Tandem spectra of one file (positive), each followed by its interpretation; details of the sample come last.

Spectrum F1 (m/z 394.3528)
[110.103, 10.6%]
[127.118, 11.7%]
[133.087, 14.4%]
[134.087, 10.6%]
[143.104, 8.0%]
[151.096, 9.9%] C6H15O4+
[179.108, 14.0%]
[185.136, 12.5%]
[195.123, 48.9%] C8H19O5+ (loss of C13H29N)
[196.126, 8.7%]
[207.101, 11.7%]
[235.142, 9.1%]
[292.164, 12.1%]
[315.288, 9.5%] C19H39O3+ (loss of C2H9NO2)
[347.126, 11.4%]
[373.176, 8.7%]
[377.288, 7.2%]
[377.326, 100.0%] C21H45O5+ (loss of NH3)
[378.333, 38.6%]
[381.127, 7.6%]
[392.296, 12.5%]
[394.350, 11.7%] C21H48NO5+ (precursor)
Assignment: C21H48NO5+; most likely C21H44O5 as [M+NH4]+. No structure assigned. This scan alone may not settle the call. Confidence 0.92. Retention 6.9 min.
Chance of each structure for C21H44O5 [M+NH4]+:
- 2-[2-[2-(2-tridecoxyethoxy)ethoxy]ethoxy]ethanol, CCCCCCCCCCCCCOCCOCCOCCOCCO, p=0.21
- 2-[2-[2-[2-(11-methyldodecoxy)ethoxy]ethoxy]ethoxy]ethanol, CC(C)CCCCCCCCCCOCCOCCOCCOCCO, p=0.09
- CCCCCCCCCC(C)CCOCCOCCOCCOCCO (in silico), p=0.03
- none of these, p=0.67

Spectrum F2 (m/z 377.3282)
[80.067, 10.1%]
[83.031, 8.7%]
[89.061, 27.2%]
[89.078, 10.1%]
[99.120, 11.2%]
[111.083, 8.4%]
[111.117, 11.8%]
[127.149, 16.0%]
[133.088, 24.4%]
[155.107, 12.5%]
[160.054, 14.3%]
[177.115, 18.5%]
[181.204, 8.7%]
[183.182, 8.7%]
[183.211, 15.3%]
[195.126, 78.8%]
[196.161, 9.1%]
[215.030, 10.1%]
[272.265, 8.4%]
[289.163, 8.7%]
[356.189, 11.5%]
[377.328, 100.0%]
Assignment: Tentative composition C21H45O5+. Retention 6.8 min.

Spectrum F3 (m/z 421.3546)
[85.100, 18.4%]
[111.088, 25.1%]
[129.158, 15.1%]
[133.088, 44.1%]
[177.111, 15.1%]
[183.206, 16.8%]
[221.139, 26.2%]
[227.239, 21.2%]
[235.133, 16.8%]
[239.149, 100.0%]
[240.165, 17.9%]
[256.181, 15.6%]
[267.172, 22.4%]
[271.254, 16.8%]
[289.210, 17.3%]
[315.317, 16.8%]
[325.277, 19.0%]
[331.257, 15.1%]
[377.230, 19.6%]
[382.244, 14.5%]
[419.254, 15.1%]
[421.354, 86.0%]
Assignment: Tentative composition C23H49O6+. This scan alone may not settle the call. Retention 6.9 min.

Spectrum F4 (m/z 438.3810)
[85.028, 4.7%] C4H5O2+
[89.043, 4.0%]
[97.102, 3.7%]
[133.084, 10.2%]
[140.099, 4.3%]
[145.055, 4.1%]
[151.098, 4.0%] C6H15O4+
[152.101, 7.9%]
[177.112, 4.0%]
[239.147, 20.6%] C10H23O6+ (loss of C13H29N)
[240.159, 9.8%]
[253.175, 3.9%]
[271.264, 4.0%]
[272.262, 4.0%]
[274.187, 4.6%]
[294.812, 4.0%]
[330.203, 5.1%]
[421.308, 5.7%]
[421.354, 100.0%] C23H49O6+ (loss of NH3)
[422.354, 30.8%]
[423.351, 8.4%]
[438.381, 17.3%] C23H52NO6+ (precursor)
Assignment: Tentative composition C23H52NO6+. This ion alone may not settle the call. Confidence 0.62. Retention 6.8 min.

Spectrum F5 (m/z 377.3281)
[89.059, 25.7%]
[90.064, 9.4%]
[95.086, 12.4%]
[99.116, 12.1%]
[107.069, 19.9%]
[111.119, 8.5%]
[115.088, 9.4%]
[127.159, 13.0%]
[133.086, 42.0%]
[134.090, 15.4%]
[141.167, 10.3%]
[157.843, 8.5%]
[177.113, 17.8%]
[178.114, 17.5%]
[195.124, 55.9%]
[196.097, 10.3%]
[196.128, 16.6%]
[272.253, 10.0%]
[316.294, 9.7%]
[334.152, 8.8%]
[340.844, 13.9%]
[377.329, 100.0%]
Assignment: The ion is C21H45O5+. This scan alone may not settle the call. Retention 7.0 min.

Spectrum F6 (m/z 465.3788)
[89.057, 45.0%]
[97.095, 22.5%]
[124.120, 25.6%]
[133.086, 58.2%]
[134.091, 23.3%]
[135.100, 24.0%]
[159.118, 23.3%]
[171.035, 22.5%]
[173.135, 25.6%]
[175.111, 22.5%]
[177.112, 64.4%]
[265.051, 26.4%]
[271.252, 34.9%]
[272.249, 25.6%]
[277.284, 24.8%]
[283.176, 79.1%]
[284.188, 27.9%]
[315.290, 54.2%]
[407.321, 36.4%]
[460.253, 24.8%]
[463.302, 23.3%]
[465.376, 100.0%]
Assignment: Tentative composition C25H53O7+. Much of the strong signal is not assigned to this ion. Retention 6.9 min.

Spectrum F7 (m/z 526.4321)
[111.079, 13.0%] C7H11O+
[113.133, 13.8%] C8H17+
[123.077, 12.6%]
[133.086, 21.8%]
[134.081, 13.8%]
[161.147, 11.5%]
[177.112, 20.7%]
[201.162, 11.9%] C15H21+
[211.170, 18.0%] C13H23O2+
[283.173, 20.7%] C12H27O7+
[319.225, 13.0%]
[327.206, 28.0%]
[329.161, 12.3%]
[339.290, 12.3%]
[498.212, 13.0%]
[509.406, 97.3%] C27H57O8+ (loss of NH3)
[510.405, 41.4%] C26H56NO8+ (loss of CH4)
[511.402, 15.3%]
[512.407, 11.9%]
[523.599, 23.4%]
[524.323, 14.9%]
[526.432, 100.0%] C27H60NO8+ (precursor)
Assignment: Tentative composition C27H60NO8+. This scan alone may not settle the call. Confidence 0.87. Retention 6.8 min.

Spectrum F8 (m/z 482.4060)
[89.059, 8.9%]
[89.118, 5.3%]
[91.084, 5.3%]
[127.147, 8.7%] C9H19+
[133.086, 22.0%]
[155.060, 6.5%]
[177.113, 15.8%]
[193.041, 5.2%]
[221.149, 6.9%]
[271.266, 8.2%]
[283.177, 34.6%] C12H27O7+ (loss of C13H29N)
[284.181, 11.6%]
[329.136, 5.2%]
[365.057, 5.8%]
[403.322, 5.7%]
[416.937, 5.2%]
[465.377, 100.0%] C25H53O7+ (loss of NH3)
[466.320, 6.8%]
[466.380, 28.8%]
[467.380, 10.3%]
[480.413, 5.3%]
[482.406, 60.6%] C25H56NO7+ (precursor)
Assignment: C25H56NO7+; most likely C25H52O7 as [M+NH4]+. No structure assigned. This scan alone may not settle the call. Confidence 0.83. Retention 6.8 min.
Chance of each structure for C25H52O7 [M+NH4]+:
- CCCCCCCCCCCCCOCCOCCOCCOCCOCCOCCO, p=0.27
- CC(C)CCCCCCCCCCOCCOCCOCCOCCOCCOCCO, p=0.12
- none of these, p=0.61

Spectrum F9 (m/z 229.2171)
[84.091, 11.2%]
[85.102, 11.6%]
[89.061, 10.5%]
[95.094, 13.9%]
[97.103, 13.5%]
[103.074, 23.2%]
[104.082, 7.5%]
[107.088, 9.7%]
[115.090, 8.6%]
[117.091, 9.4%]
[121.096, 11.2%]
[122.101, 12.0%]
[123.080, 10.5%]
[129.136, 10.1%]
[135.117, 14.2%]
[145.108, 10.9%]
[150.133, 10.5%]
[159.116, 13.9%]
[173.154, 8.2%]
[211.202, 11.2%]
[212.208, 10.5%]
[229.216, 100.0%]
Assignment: Tentative composition C14H29O2+. This scan alone may not settle the call. Retention 7.0 min.

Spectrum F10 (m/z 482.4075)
[101.065, 4.4%]
[114.141, 4.8%]
[117.085, 5.3%]
[129.061, 4.7%]
[133.087, 24.1%]
[177.114, 13.2%]
[193.121, 5.8%] C12H17O2+
[224.161, 5.1%]
[239.154, 10.1%]
[271.271, 6.2%]
[283.177, 29.0%] C12H27O7+ (loss of C13H29N)
[284.169, 5.1%] C11H26NO7+ (loss of C14H30)
[315.232, 4.8%]
[315.289, 5.4%]
[377.327, 4.5%] C21H45O5+ (loss of C4H11NO2)
[447.336, 4.7%]
[465.380, 100.0%] C25H53O7+ (loss of NH3)
[465.433, 5.3%]
[466.385, 38.8%]
[467.395, 8.4%]
[480.334, 5.0%]
[482.407, 53.7%] C25H56NO7+ (precursor)
Assignment: C25H56NO7+; most likely C25H52O7 as [M+NH4]+. No structure assigned. Class: Organooxygen compounds. This scan alone may not settle the call. Confidence 0.82. Retention 6.8 min.
Chance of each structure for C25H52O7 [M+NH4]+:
- CCCCCCCCCCCCCOCCOCCOCCOCCOCCOCCO, p=0.27
- CC(C)CCCCCCCCCCOCCOCCOCCOCCOCCOCCO, p=0.12
- none of these, p=0.61

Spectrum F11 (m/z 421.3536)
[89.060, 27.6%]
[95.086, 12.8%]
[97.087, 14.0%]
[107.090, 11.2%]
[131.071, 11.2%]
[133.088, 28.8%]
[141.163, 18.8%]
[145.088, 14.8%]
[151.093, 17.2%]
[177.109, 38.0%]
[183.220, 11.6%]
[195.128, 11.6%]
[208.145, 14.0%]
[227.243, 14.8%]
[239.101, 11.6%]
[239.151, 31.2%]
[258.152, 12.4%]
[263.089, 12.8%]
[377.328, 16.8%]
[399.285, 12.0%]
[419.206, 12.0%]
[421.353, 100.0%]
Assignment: Tentative composition C23H49O6+. This scan alone may not settle the call. Much of the strong signal is not assigned to this ion. Retention 6.8 min.

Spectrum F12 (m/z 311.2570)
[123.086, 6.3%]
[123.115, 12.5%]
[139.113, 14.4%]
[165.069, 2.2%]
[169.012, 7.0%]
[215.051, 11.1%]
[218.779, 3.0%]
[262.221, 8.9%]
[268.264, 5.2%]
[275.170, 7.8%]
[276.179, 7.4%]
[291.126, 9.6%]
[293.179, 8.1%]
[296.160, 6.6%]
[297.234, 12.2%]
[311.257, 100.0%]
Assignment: Tentative composition C19H35O3+. This scan alone may not settle the call. Retention 6.9 min.

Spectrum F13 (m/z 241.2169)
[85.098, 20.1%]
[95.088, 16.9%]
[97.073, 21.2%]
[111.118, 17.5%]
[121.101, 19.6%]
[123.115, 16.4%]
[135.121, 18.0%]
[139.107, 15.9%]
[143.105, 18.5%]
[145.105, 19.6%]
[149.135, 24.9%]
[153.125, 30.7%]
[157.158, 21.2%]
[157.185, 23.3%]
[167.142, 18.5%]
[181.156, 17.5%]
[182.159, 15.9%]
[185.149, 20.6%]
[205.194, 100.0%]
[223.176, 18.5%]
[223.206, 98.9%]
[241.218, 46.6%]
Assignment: The ion is C15H29O2+. This scan alone may not settle the call. Retention 6.9 min.

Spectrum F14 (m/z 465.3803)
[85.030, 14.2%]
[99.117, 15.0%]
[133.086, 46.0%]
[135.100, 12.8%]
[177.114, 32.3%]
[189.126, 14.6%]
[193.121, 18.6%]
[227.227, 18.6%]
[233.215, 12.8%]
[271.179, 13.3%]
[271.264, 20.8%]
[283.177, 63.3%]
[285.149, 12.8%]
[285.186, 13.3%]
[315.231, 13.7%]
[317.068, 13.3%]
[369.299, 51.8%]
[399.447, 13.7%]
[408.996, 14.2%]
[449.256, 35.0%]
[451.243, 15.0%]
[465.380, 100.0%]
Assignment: Tentative composition C25H53O7+. This scan alone may not settle the call. Retention 7.0 min.

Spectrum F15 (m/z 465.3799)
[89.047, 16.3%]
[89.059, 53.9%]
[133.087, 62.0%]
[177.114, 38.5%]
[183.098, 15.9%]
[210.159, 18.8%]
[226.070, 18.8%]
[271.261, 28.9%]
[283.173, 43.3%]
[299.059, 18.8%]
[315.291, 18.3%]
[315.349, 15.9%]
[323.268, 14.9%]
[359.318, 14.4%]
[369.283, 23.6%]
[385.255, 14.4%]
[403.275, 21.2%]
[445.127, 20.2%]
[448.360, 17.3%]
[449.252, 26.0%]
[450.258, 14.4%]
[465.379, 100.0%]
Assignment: Tentative composition C25H53O7+. This scan alone may not settle the call. Retention 7.0 min.

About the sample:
Species: Homo sapiens
Mass spectrometer: maXis
Sample: material: skin swab, armpit; method: reverse phase C18, positive ESI, Maxis Impact II; clinical group: healthy; time: Week 11
Data set: Lululemon clothes study
Accession: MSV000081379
